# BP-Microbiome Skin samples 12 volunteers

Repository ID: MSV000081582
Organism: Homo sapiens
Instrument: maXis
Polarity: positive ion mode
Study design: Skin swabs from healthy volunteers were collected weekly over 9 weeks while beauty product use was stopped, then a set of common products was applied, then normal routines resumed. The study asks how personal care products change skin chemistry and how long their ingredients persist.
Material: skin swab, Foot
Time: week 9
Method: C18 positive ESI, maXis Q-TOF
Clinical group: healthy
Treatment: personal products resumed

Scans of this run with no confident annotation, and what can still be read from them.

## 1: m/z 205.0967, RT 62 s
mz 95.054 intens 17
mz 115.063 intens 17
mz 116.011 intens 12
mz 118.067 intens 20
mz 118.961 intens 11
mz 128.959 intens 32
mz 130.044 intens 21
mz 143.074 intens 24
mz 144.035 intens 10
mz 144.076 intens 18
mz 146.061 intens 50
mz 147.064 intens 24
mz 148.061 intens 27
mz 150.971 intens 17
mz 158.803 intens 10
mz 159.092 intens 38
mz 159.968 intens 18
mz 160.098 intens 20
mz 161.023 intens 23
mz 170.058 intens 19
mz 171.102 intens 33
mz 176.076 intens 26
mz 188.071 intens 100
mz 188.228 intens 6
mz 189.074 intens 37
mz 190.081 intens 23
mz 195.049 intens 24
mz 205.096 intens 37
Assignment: C11H13N2O2+; most likely C11H12N2O2 as [M+H]+. No structure assigned. Some main peaks are unassigned, so the spectrum may be mixed.

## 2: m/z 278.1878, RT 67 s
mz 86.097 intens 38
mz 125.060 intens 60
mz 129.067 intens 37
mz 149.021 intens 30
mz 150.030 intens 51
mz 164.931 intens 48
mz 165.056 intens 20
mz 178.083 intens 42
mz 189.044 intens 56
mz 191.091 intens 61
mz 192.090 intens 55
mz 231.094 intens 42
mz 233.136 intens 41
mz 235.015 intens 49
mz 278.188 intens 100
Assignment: Ion formula probably C20H24N+. This scan alone may not settle the call. Some main peaks are unassigned, so the spectrum may be mixed.

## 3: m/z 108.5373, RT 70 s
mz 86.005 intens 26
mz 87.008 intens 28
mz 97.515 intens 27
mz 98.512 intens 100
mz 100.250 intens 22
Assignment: Likely inorganic or metal-containing ion. This scan alone may not settle the call. Estimated probability 0.68.

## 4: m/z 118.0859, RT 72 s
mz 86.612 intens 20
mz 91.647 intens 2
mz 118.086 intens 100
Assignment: Ion formula probably C5H12NO2+. This scan alone may not settle the call.

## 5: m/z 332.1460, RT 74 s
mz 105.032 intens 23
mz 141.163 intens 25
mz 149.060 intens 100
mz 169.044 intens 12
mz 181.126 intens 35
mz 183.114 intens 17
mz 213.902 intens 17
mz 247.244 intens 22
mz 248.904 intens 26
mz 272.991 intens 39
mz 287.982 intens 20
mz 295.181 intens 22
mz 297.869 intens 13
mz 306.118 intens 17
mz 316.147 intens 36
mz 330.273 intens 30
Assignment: Ion formula probably C18H22NO5+. This scan alone may not settle the call. Some main peaks are unassigned, so the spectrum may be mixed.

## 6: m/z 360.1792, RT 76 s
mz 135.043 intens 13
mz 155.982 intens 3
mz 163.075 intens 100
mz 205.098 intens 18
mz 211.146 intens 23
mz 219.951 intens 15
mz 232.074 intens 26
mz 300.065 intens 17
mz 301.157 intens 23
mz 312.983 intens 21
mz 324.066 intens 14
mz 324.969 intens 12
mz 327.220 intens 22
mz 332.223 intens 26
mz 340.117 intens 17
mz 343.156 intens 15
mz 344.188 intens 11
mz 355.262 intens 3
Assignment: Ion formula probably C20H26NO5+. This scan alone may not settle the call.

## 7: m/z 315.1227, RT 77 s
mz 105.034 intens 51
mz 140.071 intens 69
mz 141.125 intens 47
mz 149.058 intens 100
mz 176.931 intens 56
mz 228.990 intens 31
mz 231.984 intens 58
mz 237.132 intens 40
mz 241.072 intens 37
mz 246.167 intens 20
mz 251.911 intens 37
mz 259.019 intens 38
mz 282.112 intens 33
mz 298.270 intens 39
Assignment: Ion formula probably C18H19O5+. This scan alone may not settle the call. Some main peaks are unassigned, so the spectrum may be mixed.

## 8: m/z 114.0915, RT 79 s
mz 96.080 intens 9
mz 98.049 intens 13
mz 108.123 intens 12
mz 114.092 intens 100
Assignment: C6H12NO+; most likely C6H11NO as [M+H]+. No structure assigned.

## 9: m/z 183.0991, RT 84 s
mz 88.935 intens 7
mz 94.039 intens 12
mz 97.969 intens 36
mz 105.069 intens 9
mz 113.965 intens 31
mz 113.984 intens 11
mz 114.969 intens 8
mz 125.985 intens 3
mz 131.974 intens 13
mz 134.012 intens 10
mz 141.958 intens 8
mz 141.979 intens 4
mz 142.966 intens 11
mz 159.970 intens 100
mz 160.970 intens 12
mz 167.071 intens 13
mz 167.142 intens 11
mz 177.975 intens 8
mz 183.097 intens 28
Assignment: Likely inorganic or metal-containing ion. Estimated probability 0.80.

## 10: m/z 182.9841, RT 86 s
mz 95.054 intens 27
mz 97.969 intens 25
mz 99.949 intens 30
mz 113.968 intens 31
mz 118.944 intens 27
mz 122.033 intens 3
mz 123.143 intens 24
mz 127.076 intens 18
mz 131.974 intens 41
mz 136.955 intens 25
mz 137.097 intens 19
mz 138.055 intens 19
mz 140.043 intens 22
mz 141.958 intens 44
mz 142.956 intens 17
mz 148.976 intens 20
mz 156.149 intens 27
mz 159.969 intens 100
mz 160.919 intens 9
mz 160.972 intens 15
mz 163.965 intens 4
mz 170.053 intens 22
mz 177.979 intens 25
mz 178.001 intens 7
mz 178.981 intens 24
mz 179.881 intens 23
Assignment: Likely inorganic or metal-containing ion. This scan alone may not settle the call. Estimated probability 0.78.

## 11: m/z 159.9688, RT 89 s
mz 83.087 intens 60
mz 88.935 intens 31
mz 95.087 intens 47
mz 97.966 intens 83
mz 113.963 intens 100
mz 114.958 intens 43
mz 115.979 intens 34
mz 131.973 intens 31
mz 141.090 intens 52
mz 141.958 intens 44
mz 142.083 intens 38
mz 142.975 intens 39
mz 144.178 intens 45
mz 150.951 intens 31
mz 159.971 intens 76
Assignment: Ion formula probably C4H2NO4S+. This scan alone may not settle the call. Some main peaks are unassigned, so the spectrum may be mixed.

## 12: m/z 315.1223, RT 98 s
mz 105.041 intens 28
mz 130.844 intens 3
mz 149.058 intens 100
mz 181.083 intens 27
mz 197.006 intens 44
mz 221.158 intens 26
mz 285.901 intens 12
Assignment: Ion formula probably C18H19O5+. This ion alone may not settle the call. Some main peaks are unassigned, so the spectrum may be mixed.

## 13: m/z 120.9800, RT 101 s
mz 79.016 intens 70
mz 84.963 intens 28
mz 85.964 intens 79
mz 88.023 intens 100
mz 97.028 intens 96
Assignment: Likely inorganic or metal-containing ion. This scan alone may not settle the call. Estimated probability 0.72.

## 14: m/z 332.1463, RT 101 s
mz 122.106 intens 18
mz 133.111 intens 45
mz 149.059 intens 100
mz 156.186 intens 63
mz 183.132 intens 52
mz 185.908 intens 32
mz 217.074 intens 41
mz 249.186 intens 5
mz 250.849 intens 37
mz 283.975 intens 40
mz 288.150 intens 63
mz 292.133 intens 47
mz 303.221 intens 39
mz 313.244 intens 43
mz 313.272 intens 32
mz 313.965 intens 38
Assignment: Ion formula probably C18H22NO5+. This scan alone may not settle the call. Some main peaks are unassigned, so the spectrum may be mixed.

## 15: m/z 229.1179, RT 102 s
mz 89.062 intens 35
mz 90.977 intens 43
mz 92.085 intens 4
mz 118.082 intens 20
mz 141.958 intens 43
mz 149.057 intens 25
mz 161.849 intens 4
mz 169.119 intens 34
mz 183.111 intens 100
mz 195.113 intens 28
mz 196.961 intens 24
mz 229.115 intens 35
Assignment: The ion is C10H17N2O4+. This scan alone may not settle the call.

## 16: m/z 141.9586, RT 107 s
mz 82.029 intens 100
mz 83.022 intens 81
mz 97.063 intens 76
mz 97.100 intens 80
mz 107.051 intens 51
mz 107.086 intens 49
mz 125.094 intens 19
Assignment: Unknown.

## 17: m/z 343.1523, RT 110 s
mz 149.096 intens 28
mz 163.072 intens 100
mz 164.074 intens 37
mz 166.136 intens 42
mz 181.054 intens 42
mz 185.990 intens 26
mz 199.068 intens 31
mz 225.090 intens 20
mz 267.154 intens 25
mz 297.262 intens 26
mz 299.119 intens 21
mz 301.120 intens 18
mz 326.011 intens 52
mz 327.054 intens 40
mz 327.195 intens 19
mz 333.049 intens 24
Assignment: Ion formula probably C20H23O5+. This scan alone may not settle the call. Some main peaks are unassigned, so the spectrum may be mixed.

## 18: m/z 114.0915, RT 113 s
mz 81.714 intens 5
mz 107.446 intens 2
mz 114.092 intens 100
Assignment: The ion is C6H12NO+. This scan alone may not settle the call.

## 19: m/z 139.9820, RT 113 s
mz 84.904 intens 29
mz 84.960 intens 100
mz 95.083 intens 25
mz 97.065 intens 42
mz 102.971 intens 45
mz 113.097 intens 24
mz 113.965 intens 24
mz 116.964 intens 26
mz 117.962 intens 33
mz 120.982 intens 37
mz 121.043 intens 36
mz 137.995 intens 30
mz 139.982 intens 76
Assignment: Likely inorganic or metal-containing ion. This scan alone may not settle the call. Estimated probability 0.77.
